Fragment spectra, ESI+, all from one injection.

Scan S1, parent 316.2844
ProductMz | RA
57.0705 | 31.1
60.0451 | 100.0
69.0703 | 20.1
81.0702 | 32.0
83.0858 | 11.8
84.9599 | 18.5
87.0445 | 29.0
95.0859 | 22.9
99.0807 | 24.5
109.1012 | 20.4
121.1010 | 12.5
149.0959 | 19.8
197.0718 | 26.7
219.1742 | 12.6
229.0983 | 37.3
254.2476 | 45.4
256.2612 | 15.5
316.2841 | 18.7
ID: C18H38NO3+; most likely C18H37NO3 as [M+H]+. No structure assigned. It comes off at 43.0 min.
Assigned peaks: m/z 316.2841 C18H38NO3+ (precursor); m/z 254.2476 C16H32NO+ loss of C2H6O2; m/z 149.0959 C10H13O+; m/z 121.1010 C9H13+; m/z 109.1012 C8H13+; m/z 99.0807 C6H11O+; m/z 95.0859 C7H11+; m/z 87.0445 C4H7O2+; m/z 83.0858 C6H11+; m/z 81.0702 C6H9+; m/z 69.0703 C5H9+; m/z 60.0451 C2H6NO+; m/z 57.0705 C4H9+

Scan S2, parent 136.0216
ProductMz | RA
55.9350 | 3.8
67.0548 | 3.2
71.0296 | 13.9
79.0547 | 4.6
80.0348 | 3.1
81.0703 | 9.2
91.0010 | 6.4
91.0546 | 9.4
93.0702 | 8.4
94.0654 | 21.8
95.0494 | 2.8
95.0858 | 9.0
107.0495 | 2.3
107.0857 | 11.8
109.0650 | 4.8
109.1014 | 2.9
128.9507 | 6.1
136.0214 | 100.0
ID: Best ion formula, uncertain: C7H6NS+. The call may need more than this one scan. It comes off at 42.9 min.

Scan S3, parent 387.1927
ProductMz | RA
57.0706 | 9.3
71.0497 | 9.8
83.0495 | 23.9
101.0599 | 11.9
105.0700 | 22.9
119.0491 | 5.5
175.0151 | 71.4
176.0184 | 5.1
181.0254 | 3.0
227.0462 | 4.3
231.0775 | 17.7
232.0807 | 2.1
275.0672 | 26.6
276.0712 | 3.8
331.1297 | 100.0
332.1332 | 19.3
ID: Best ion formula, uncertain: C21H27N2O5+. It comes off at 42.9 min.
Assigned peaks: m/z 331.1297 C17H19N2O5+ loss of C4H8; m/z 275.0672 C13H11N2O5+; m/z 231.0775 C12H11N2O3+; m/z 227.0462 C12H7N2O3+; m/z 119.0491 C8H7O+; m/z 105.0700 C8H9+; m/z 101.0599 C5H9O2+; m/z 83.0495 C5H7O+; m/z 71.0497 C4H7O+; m/z 57.0706 C4H9+

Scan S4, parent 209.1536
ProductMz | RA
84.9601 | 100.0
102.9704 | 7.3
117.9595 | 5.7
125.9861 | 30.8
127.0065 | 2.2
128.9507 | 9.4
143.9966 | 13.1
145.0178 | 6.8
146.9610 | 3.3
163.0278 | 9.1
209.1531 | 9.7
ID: Best ion formula, uncertain: C13H21O2+. The call may need more than this one scan. Much of the strong signal is not assigned to this ion. It comes off at 42.9 min.

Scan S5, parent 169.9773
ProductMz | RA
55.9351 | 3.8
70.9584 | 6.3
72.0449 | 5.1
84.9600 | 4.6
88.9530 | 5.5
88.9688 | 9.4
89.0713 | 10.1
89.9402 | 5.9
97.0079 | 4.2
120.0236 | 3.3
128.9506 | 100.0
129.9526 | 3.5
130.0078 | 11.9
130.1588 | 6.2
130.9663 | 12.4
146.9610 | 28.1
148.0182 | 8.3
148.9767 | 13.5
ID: Reads as inorganic or metal-containing ion. It comes off at 42.9 min.

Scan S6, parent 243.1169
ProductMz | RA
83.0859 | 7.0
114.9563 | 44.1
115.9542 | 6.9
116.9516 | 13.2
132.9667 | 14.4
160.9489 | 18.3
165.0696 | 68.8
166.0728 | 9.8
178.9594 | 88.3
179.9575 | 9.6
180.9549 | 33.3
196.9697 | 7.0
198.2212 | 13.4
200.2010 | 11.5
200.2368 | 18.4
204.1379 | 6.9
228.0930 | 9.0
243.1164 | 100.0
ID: Best ion formula, uncertain: C19H15+. The call may need more than this one scan. Much of the strong signal is not assigned to this ion. It comes off at 42.9 min.

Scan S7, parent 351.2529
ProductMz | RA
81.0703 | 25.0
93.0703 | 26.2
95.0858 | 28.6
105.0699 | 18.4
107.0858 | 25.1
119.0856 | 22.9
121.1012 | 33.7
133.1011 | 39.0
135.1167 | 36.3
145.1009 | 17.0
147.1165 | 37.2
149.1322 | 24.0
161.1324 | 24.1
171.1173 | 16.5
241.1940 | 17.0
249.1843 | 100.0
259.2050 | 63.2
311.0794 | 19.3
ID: C21H35O4+; most likely C21H34O4 as [M+H]+. No structure assigned. It comes off at 42.9 min.
Assigned peaks: m/z 259.2050 C18H27O+ loss of C3H8O3; m/z 249.1843 C16H25O2+; m/z 171.1173 C13H15+; m/z 161.1324 C12H17+; m/z 149.1322 C11H17+; m/z 147.1165 C11H15+; m/z 145.1009 C11H13+; m/z 135.1167 C10H15+; m/z 133.1011 C10H13+; m/z 121.1012 C9H13+; m/z 119.0856 C9H11+; m/z 107.0858 C8H11+; m/z 105.0699 C8H9+; m/z 95.0858 C7H11+; m/z 93.0703 C7H9+; m/z 81.0703 C6H9+

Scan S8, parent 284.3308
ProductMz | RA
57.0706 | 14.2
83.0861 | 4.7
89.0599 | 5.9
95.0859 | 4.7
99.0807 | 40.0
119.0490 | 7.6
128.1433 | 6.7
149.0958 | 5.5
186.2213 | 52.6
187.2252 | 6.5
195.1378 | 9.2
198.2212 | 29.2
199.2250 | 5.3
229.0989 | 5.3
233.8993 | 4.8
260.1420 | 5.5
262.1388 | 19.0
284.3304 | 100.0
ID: Best ion formula, uncertain: C19H42N+. It comes off at 42.9 min.

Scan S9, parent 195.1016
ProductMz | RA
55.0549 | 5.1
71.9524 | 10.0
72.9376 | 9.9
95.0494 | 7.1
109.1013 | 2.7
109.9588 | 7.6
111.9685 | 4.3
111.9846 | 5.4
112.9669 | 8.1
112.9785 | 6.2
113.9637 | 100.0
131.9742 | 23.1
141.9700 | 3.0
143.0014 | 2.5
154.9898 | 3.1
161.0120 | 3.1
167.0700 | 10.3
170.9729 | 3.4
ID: Best ion formula, uncertain: C11H15O3+. Much of the strong signal is not assigned to this ion. It comes off at 43.0 min.

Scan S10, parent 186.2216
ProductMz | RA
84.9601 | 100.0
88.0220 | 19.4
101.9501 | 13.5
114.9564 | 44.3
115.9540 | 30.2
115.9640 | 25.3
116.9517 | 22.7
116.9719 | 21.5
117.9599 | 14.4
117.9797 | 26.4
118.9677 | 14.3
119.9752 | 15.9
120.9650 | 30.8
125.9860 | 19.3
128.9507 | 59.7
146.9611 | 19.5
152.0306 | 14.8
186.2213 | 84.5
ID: Reads as inorganic or metal-containing ion. It comes off at 43.0 min.

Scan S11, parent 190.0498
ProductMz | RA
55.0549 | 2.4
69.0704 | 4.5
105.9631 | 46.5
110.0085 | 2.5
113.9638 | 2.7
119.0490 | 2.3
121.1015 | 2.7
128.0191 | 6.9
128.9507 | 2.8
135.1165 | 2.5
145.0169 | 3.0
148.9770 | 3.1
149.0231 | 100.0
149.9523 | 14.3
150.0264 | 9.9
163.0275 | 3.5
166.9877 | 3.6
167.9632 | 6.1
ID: Best ion formula, uncertain: C10H8NO3+. It comes off at 43.0 min.
Assigned peaks: m/z 149.0231 C8H5O3+ loss of C2H3N

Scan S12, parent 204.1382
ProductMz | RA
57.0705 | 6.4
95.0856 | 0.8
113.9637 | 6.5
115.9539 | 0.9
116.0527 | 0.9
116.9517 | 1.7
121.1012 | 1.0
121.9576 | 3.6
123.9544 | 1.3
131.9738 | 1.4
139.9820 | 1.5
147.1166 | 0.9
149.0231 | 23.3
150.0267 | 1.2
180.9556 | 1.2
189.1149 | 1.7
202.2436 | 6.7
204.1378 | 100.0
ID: Best ion formula, uncertain: C13H18NO+. It comes off at 42.9 min.

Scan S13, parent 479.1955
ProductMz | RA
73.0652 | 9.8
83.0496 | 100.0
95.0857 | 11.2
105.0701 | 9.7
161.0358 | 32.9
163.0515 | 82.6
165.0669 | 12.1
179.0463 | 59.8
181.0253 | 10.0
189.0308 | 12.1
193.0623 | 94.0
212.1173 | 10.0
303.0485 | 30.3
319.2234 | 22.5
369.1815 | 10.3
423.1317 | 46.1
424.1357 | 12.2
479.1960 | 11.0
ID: Fragments with one fitting formula: 105.0701 C8H9+, 95.0857 C7H11+, 83.0496 C5H7O+, 73.0652 C4H9O+. It comes off at 42.9 min.

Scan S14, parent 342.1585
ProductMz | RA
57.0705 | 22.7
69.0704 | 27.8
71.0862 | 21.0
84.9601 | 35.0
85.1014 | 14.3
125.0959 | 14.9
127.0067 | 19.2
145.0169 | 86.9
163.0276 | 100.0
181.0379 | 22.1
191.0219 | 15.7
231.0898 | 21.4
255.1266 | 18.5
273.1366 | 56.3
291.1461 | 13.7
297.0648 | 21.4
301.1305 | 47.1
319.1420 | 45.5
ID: Reads as metal adduct ion. It comes off at 42.9 min.

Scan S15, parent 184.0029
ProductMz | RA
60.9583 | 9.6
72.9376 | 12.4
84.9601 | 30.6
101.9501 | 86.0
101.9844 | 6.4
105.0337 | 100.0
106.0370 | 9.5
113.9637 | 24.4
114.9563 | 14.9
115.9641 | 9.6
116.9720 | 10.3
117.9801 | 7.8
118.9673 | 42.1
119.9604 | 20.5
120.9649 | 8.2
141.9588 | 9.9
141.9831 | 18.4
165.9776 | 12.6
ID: Reads as inorganic or metal-containing ion. It comes off at 42.9 min.

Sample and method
Species: Nelumbo nucifera
MS platform: Q Exactive
Study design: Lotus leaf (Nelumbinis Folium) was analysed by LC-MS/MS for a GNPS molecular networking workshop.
Material: leaf
Method: Q Exactive
Dataset: Workshop molecular network
Keywords: Lotus leaf (Nelumbinis Folium), GNPS
MassIVE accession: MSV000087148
